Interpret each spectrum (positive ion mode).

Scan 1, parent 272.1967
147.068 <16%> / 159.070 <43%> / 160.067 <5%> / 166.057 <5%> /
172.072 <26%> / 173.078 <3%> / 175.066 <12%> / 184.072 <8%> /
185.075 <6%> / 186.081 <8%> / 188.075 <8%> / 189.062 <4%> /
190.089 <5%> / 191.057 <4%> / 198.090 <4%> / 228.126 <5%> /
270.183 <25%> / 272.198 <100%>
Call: Probably not a sample metabolite as such: magnesium adduct ion, MgC13H27N3Na+. A better scan would help confirm this. (p = 0.65). Elutes at 4.8 min.

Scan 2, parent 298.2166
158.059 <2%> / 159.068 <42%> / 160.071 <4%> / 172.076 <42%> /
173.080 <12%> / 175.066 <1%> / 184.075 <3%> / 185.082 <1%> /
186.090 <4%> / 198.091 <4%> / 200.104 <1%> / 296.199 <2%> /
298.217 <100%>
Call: Tentatively CCCCCCCCC=CCc1cc(=O)c2ccccc2[nH]1 or a related isomer (C20H27NO, [M+H]+). (p = 0.53). Elutes at 4.8 min.
Candidates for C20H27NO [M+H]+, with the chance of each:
  CCCCCCCCC=CCc1cc(=O)c2ccccc2[nH]1 0.53
  2-[(E)-dec-1-enyl]-1-methylquinolin-4-one, CCCCCCCCC=Cc1cc(=O)c2ccccc2n1C 0.06
  2-octyl-1-prop-1-enylquinolin-4-one, CC=Cn1c(CCCCCCCC)cc(=O)c2ccccc21 0.04
  not listed 0.37

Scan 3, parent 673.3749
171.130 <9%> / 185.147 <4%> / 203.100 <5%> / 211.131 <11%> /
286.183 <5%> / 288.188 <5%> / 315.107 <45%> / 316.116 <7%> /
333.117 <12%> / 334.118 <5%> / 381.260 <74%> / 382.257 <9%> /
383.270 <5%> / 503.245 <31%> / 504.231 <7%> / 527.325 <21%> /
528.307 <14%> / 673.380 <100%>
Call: Tentatively Rha-Rha-C10-C10, CCCCCCCC(CC(=O)O)OC(=O)CC(CCCCCCC)OC1OC(C)C(O)C(O)C1OC1OC(C)C(O)C(O)C1O or a related isomer (C32H58O13, [M+Na]+). Class: Fatty Acyls. (p = 0.60). Elutes at 4.8 min.
Candidates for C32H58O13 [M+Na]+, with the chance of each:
  Rha-Rha-C10-C10, CCCCCCCC(CC(=O)O)OC(=O)CC(CCCCCCC)OC1OC(C)C(O)C(O)C1OC1OC(C)C(O)C(O)C1O 0.60
  CCCCCCCC(CC(=O)O)OC(=O)CC(CCCCCCC)OC1OC(C)C(O)C(OC2OC(C)C(O)C(O)C2O)C1O 0.06
  CCCCCCCC(CC(=O)O)OC(=O)CC(CCCCCCC)OC1(OC2OC(C)C(O)C(O)C2O)COC(C)C(O)C1O 0.05
  CCCCCC(C)C(CC(=O)O)OC(=O)CC(OC1OC(C)C(O)C(O)C1OC1OC(C)C(O)C(O)C1O)C(C)CCCCC 0.04
  not listed 0.25

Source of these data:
Source: Pseudomonas aeruginosa
Instrument: microTOF LC
Strain: PA14
Genotype: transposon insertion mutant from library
Extract: ethyl acetate/methanol
Project: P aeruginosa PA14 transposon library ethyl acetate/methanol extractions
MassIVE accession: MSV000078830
